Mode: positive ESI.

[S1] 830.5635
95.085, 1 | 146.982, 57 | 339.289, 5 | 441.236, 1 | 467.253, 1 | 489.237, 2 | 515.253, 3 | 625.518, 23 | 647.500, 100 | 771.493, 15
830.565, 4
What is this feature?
Likely formula C46H82NO8P ([M+Na]+, ion C46H82NNaO8P+). Likely class: Glycerophospholipids. Estimated probability 0.78. Retention time: 18.8 min.
Peak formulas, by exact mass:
  830.565: C46H82NNaO8P+ (precursor)
  771.493: C43H73NaO8P+ (C3H9N lost)
  625.518: C41H69O4+
  339.289: C21H39O3+
  146.982: C2H5NaO4P+

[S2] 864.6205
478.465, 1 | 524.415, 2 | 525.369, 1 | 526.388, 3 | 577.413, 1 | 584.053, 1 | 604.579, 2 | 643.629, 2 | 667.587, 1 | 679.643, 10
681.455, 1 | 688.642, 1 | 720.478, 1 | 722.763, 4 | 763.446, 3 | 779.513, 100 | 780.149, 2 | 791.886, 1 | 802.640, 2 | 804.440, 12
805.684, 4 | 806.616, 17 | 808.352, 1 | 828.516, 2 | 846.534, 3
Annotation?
Ion formula probably C46H90NO11S+. This scan alone may not settle the call. Some main peaks are unassigned, so the spectrum may be mixed. Retention time: 17.4 min.

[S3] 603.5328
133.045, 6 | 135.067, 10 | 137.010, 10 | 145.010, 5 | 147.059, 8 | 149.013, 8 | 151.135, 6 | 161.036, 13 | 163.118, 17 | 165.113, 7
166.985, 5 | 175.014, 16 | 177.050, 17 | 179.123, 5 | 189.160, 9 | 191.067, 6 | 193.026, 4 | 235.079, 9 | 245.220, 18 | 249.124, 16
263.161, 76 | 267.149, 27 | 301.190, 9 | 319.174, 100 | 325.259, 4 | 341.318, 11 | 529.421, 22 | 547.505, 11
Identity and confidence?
Ion formula probably C39H71O4+. Some main peaks are unassigned, so the spectrum may be mixed. Retention time: 17.3 min.

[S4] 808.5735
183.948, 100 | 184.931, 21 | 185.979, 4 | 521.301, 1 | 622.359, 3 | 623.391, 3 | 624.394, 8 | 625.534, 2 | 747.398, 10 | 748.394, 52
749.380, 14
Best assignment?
Ion formula probably C46H81NO8P+. What was isolated is the M+2 isotope of that ion. Retention time: 17.7 min.

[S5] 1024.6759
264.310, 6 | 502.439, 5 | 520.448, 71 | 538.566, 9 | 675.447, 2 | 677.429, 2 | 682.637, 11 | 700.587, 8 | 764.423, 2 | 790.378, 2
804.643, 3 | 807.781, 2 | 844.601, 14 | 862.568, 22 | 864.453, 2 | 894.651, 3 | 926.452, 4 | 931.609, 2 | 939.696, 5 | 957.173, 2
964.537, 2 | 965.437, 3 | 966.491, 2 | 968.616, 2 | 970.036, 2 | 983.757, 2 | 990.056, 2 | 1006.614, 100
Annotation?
Ion formula probably C52H98NO18+. This scan alone may not settle the call. Some main peaks are unassigned, so the spectrum may be mixed. Retention time: 17.7 min.

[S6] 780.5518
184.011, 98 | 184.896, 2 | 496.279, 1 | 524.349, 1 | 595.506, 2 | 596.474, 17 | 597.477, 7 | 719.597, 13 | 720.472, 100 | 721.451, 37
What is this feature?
Ion formula probably C44H79NO8P+. Some main peaks are unassigned, so the spectrum may be mixed. Retention time: 17.6 min.

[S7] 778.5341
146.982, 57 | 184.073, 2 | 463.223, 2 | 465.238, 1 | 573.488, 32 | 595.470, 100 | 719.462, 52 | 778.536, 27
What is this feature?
Ion formula probably C42H78NNaO8P+. Likely class: Glycerophospholipids. Estimated probability 0.51. Retention time: 17.5 min.
Peak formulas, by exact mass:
  778.536: C42H78NNaO8P+ (precursor)
  719.462: C39H69NaO8P+ (C3H9N lost)
  573.488: C37H65O4+
  146.982: C2H5NaO4P+

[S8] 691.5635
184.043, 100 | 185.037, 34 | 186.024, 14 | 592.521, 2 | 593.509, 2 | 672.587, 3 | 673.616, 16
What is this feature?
Reads as inorganic or metal-containing ion. This scan alone may not settle the call. Estimated probability 0.65. Retention time: 17.1 min.

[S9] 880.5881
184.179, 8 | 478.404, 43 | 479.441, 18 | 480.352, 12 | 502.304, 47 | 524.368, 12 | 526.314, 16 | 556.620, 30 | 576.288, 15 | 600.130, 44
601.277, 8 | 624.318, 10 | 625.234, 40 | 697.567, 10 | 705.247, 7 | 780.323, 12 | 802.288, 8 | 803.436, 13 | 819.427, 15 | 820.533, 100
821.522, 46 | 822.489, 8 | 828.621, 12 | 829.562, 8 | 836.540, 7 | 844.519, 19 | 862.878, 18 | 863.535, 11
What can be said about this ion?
Ion formula probably C45H87NO13P+. Retention time: 17.3 min.

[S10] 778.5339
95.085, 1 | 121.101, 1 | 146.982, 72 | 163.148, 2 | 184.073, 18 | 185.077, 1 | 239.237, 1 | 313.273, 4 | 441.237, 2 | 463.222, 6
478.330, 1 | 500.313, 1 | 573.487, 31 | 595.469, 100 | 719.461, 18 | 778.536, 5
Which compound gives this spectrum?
Ion formula probably C42H78NNaO8P+. Likely class: Glycerophospholipids. Estimated probability 0.51. Retention time: 17.9 min.
Peak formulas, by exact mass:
  778.536: C42H78NNaO8P+ (precursor)
  719.461: C39H69NaO8P+ (C3H9N lost)
  573.487: C37H65O4+
  463.222: C23H37NaO6P+
  146.982: C2H5NaO4P+

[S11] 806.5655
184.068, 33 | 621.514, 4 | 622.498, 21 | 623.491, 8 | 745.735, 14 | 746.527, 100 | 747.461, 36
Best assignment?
Composition C46H81NO8P+; not identified further. Retention time: 17.7 min.

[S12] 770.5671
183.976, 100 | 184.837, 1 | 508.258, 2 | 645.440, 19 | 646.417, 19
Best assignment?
Ion formula probably C43H81NO8P+. This scan alone may not settle the call. Estimated probability 0.83. Retention time: 18.1 min.

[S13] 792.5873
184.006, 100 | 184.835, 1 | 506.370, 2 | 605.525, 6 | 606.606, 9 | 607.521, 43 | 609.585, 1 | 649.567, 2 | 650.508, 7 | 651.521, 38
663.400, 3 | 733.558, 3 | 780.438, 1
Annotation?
Ion formula probably C46H83NO7P+. Retention time: 18.8 min.

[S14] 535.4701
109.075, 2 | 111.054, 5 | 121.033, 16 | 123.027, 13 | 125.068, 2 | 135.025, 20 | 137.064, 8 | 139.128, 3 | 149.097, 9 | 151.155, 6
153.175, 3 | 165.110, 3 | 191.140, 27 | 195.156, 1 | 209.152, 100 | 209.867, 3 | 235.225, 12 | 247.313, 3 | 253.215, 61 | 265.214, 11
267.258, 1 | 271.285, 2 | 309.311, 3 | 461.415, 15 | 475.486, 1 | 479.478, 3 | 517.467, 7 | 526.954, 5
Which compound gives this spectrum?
Composition C34H63O4+; not identified further. This scan alone may not settle the call. Retention time: 18.0 min.

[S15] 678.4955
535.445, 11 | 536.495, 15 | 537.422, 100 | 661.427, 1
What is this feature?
Ion formula probably C36H71NO8P+. What was isolated is the M+2 isotope of that ion. Retention time: 18.0 min.

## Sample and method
Organism: Homo sapiens
MS platform: LTQ Velos ETD
Run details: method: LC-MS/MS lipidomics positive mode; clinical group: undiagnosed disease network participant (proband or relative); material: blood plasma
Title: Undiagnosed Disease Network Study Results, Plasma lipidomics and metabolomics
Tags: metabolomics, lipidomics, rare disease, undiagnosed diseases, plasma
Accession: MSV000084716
